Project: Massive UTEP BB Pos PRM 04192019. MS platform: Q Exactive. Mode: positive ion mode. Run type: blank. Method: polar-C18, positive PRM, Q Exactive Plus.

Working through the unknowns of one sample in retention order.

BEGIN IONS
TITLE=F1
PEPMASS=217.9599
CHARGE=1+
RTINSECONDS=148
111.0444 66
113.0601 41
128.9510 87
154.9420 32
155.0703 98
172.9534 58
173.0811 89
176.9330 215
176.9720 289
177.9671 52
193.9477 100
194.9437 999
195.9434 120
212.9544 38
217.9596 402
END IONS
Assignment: Likely inorganic or metal-containing ion.

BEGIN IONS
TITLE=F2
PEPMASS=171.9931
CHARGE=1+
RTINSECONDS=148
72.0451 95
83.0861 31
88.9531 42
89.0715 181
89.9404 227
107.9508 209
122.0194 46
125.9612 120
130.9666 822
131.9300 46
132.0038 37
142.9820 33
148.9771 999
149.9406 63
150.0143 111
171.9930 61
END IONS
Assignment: Likely inorganic or metal-containing ion.

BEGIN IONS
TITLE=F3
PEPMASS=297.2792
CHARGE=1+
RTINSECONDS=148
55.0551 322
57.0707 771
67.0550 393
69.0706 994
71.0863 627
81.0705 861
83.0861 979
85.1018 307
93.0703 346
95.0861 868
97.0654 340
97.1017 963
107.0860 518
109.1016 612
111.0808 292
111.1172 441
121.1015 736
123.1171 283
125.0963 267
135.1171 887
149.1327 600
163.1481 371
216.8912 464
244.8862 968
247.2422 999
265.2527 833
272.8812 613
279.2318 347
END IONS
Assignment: Tentatively the lipid FA 18:1 methyl ester (C19H36O2, [M+H]+).
Annotated peaks: 265.2527 = C18H33O+ | 247.2422 = C18H31+ | 163.1481 = C12H19+ | 149.1327 = C11H17+ | 135.1171 = C10H15+ | 125.0963 = C8H13O+ | 123.1171 = C9H15+ | 121.1015 = C9H13+ | 111.1172 = C8H15+ | 111.0808 = C7H11O+ | 109.1016 = C8H13+ | 107.0860 = C8H11+ | 97.1017 = C7H13+ | 97.0654 = C6H9O+ | 95.0861 = C7H11+ | 93.0703 = C7H9+ | 85.1018 = C6H13+ | 83.0861 = C6H11+ | 81.0705 = C6H9+ | 71.0863 = C5H11+ | 69.0706 = C5H9+ | 67.0550 = C5H7+ | 57.0707 = C4H9+ | 55.0551 = C4H7+

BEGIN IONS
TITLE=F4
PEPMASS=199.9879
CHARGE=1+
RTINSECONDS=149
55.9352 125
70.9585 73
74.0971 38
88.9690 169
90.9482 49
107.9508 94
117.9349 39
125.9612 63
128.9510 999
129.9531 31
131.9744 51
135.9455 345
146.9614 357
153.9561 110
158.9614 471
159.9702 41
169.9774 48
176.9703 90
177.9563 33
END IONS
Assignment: Likely inorganic or metal-containing ion.

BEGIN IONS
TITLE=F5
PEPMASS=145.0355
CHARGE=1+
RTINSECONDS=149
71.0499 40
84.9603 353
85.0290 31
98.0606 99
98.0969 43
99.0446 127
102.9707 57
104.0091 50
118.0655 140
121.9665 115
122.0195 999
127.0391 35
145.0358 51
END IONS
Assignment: No confident match or formula.

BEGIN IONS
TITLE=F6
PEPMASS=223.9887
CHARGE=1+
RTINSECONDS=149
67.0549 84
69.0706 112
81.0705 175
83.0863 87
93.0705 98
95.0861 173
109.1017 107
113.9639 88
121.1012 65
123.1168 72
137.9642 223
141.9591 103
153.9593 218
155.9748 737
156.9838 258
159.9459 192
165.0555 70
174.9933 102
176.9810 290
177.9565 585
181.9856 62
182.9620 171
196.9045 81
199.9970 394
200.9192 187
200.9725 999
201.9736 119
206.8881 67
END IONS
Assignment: Likely inorganic or metal-containing ion.

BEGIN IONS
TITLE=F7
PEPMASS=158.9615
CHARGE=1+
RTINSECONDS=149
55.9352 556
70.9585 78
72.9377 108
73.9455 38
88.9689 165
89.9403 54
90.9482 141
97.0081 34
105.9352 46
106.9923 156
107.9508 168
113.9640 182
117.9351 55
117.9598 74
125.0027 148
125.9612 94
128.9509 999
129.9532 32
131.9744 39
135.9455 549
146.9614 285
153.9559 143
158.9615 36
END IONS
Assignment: Likely inorganic or metal-containing ion.

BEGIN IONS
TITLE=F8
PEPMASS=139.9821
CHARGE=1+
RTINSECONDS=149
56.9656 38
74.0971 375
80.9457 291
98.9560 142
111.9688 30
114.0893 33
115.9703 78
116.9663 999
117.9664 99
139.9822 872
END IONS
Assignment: Likely inorganic or metal-containing ion.

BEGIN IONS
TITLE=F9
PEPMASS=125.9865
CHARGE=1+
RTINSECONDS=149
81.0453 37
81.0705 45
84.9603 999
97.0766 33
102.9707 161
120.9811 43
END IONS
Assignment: Probably not a sample metabolite as such: calcium adduct ion, CaC3H4NO2+.

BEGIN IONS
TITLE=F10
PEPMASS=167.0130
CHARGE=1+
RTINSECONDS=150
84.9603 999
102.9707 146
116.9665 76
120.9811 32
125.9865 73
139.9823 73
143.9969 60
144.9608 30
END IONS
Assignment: Likely inorganic or metal-containing ion.

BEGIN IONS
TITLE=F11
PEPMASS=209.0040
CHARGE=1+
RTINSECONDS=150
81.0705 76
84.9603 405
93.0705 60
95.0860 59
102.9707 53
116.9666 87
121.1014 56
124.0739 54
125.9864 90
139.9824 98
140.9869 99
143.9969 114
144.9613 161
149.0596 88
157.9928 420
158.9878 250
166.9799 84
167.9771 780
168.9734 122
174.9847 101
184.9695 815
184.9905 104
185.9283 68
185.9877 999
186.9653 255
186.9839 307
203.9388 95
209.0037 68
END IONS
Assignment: Likely inorganic or metal-containing ion.

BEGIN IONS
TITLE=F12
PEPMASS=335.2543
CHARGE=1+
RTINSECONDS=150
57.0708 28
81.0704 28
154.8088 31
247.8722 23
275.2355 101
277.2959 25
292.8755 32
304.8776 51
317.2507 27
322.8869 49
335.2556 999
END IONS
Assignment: Small ions: 81.0704 C6H9+, 57.0708 C4H9+.

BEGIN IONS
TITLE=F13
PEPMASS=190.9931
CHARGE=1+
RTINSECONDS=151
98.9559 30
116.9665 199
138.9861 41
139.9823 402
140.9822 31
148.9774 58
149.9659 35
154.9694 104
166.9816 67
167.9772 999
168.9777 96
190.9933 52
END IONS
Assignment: Likely inorganic or metal-containing ion.

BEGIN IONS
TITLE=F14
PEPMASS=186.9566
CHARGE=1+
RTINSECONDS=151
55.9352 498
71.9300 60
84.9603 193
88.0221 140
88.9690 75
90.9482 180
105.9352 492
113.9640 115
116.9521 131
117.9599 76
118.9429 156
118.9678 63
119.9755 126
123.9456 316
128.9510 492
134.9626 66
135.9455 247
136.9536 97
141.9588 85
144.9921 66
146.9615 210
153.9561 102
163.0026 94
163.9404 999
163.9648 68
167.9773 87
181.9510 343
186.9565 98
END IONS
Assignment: Likely inorganic or metal-containing ion.

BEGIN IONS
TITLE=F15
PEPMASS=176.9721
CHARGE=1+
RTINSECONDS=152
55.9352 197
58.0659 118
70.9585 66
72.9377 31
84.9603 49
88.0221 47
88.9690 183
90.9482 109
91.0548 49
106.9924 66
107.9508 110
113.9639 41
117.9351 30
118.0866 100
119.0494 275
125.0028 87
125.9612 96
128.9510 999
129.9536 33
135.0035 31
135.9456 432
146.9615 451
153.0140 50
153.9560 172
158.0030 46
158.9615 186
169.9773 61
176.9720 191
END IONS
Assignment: Likely inorganic or metal-containing ion.

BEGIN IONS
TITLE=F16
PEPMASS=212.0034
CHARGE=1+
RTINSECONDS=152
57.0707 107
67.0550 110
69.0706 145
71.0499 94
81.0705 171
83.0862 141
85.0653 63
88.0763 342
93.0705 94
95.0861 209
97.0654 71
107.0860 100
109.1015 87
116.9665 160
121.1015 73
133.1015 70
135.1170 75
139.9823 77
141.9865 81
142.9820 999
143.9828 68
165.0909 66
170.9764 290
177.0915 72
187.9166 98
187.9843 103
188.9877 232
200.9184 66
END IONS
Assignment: Not annotated.

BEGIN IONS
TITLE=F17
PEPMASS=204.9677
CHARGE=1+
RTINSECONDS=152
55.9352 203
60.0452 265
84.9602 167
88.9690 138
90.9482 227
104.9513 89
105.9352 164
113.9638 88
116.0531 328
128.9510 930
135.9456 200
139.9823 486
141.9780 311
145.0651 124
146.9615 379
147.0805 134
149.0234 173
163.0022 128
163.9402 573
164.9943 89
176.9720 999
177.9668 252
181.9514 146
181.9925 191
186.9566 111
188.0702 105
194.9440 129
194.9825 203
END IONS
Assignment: Likely inorganic or metal-containing ion.

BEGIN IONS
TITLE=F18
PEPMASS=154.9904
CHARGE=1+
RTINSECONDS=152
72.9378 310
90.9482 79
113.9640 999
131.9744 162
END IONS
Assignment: Likely inorganic or metal-containing ion.

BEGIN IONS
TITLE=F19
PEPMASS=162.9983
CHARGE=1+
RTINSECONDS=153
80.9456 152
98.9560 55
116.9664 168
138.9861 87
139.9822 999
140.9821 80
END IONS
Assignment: Likely inorganic or metal-containing ion.
